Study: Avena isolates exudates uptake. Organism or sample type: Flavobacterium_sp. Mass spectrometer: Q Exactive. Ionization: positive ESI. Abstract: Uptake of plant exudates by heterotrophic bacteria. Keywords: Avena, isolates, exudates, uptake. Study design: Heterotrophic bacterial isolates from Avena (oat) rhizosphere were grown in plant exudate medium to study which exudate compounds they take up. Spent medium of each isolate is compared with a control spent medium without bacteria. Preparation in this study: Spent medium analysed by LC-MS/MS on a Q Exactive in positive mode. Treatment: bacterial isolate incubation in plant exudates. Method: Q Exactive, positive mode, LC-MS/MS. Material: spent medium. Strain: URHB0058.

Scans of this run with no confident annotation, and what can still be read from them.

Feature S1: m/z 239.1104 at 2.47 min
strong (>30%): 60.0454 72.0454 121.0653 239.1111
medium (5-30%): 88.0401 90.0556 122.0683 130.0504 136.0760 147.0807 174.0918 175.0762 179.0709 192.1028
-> Ion formula probably C12H16NO4+. What was isolated is the M+1 isotope of that ion.

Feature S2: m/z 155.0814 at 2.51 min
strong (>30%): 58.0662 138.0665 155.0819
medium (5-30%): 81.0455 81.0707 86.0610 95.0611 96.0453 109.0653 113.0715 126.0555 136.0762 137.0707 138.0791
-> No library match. No confident formula. Low-mass fragments fit 113.0715 C5H9N2O+, 96.0453 C5H6NO+, 95.0611 C5H7N2+, 86.0610 C4H8NO+, 81.0707 C6H9+, 81.0455 C4H5N2+, 58.0662 C3H8N+.

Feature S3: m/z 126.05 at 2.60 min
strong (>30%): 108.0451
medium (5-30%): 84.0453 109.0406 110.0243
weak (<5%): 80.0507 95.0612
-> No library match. No confident formula.

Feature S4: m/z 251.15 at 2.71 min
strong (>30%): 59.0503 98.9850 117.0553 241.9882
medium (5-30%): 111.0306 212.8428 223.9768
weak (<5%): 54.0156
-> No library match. No confident formula. Low-mass fragments fit 117.0553 C5H9O3+, 59.0503 C3H7O+.

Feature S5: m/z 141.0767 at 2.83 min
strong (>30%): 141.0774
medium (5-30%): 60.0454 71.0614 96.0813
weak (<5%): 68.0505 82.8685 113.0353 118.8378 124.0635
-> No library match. No confident formula. Low-mass fragments fit 71.0614 C3H7N2+, 68.0505 C4H6N+, 60.0454 C2H6NO+.

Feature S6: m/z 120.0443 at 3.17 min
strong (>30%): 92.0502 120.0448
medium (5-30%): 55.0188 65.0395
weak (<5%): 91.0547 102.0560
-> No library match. No confident formula. Low-mass fragments fit 92.0502 C6H6N+, 65.0395 C5H5+, 55.0188 C3H3O+.

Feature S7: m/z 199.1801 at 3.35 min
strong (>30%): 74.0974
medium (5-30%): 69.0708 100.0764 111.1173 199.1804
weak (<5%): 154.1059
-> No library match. No confident formula. Low-mass fragments fit 111.1173 C8H15+, 100.0764 C5H10NO+, 74.0974 C4H12N+, 69.0708 C5H9+.

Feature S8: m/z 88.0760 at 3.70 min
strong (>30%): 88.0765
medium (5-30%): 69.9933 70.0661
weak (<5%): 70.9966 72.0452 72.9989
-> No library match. No confident formula. Low-mass fragments fit 72.0452 C3H6NO+, 70.0661 C4H8N+. Commonly read as 70.0661 (proline immonium), though other structures fit.

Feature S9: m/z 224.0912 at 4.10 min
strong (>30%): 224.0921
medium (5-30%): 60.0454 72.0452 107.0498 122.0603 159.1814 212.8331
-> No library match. No confident formula. Low-mass fragments fit 72.0452 C3H6NO+, 60.0454 C2H6NO+.

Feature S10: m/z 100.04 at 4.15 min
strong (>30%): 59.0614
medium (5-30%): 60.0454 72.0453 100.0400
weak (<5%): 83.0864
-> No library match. No confident formula. Low-mass fragments fit 72.0453 C3H6NO+, 60.0454 C2H6NO+.

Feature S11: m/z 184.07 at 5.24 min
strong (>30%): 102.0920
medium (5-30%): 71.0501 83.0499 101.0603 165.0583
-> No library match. No confident formula.

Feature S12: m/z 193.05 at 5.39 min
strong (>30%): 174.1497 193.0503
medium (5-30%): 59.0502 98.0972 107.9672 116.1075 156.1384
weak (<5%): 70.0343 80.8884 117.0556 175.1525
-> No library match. No confident formula. Low-mass fragments fit 117.0556 C5H9O3+, 59.0502 C3H7O+.

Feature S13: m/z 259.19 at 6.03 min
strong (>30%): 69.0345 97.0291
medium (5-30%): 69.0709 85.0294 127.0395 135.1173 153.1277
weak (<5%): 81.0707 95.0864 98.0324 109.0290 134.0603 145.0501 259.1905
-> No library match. No confident formula. Low-mass fragments fit 85.0294 C4H5O2+, 69.0709 C5H9+, 69.0345 C4H5O+.

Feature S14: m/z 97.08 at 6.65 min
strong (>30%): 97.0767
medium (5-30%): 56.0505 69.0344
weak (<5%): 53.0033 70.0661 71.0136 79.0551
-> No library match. No confident formula.

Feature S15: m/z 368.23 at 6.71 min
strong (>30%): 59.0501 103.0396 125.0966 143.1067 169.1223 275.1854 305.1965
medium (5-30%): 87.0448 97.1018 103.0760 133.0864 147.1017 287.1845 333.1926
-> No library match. No confident formula. Low-mass fragments fit 103.0396 C4H7O3+, 97.1018 C7H13+, 87.0448 C4H7O2+, 59.0501 C3H7O+.

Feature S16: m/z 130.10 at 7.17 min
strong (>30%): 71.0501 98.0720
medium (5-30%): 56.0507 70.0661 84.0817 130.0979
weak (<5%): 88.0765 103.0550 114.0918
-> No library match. No confident formula. Low-mass fragments fit 84.0817 C5H10N+, 71.0501 C4H7O+, 70.0661 C4H8N+, 56.0507 C3H6N+.

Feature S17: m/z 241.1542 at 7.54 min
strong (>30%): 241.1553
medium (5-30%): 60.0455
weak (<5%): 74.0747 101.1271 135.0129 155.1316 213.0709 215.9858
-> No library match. No confident formula. Low-mass fragments fit 60.0455 C2H6NO+.

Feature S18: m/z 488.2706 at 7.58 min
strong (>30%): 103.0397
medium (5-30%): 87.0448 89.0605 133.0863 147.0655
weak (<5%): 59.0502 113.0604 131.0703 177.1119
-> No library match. No confident formula. Low-mass fragments fit 103.0397 C4H7O3+, 89.0605 C4H9O2+, 87.0448 C4H7O2+. Commonly read as 89.0605 (polyethylene glycol unit), though other structures fit.

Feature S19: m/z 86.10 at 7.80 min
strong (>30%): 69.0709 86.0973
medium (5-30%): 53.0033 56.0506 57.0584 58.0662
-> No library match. No confident formula.

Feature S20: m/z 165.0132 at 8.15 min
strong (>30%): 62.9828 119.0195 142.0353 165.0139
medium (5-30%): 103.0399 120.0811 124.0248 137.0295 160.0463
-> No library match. No confident formula.

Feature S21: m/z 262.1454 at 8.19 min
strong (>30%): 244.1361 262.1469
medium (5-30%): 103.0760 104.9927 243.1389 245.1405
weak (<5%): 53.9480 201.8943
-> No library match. No confident formula. Low-mass fragments fit 103.0760 C5H11O2+.

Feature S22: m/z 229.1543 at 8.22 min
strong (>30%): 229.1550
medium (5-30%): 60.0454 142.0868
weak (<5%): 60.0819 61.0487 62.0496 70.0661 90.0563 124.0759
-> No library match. No confident formula. Low-mass fragments fit 90.0563 C3H8NO2+, 70.0661 C4H8N+, 60.0819 C3H10N+, 60.0454 C2H6NO+. Commonly read as 70.0661 (proline immonium), though other structures fit.

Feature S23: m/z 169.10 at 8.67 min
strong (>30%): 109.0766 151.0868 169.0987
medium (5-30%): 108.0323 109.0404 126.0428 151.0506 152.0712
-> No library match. No confident formula.

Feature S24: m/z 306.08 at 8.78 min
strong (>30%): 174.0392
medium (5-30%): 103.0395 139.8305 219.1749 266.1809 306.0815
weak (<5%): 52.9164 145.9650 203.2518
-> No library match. No confident formula. Low-mass fragments fit 103.0395 C4H7O3+.

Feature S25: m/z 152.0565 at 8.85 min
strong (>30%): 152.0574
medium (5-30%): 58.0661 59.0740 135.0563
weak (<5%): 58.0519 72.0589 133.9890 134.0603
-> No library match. No confident formula.

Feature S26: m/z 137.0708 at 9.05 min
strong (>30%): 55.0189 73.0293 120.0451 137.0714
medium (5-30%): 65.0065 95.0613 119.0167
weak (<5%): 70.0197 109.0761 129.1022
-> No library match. No confident formula. Low-mass fragments fit 109.0761 C6H9N2+, 95.0613 C5H7N2+, 55.0189 C3H3O+.

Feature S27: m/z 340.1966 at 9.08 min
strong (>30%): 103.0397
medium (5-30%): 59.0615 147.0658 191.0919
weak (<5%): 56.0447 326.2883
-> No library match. No confident formula. Low-mass fragments fit 103.0397 C4H7O3+, 59.0615 C2H7N2+.

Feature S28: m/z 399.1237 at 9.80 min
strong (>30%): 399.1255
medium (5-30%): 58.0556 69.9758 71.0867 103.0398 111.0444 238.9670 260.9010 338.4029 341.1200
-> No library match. No confident formula. Low-mass fragments fit 103.0398 C4H7O3+, 71.0867 C5H11+.

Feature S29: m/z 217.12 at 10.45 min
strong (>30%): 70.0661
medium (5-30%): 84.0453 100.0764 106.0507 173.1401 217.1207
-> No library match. No confident formula. Low-mass fragments fit 106.0507 C3H8NO3+, 100.0764 C5H10NO+, 84.0453 C4H6NO+, 70.0661 C4H8N+. Commonly read as 70.0661 (proline immonium), though other structures fit.
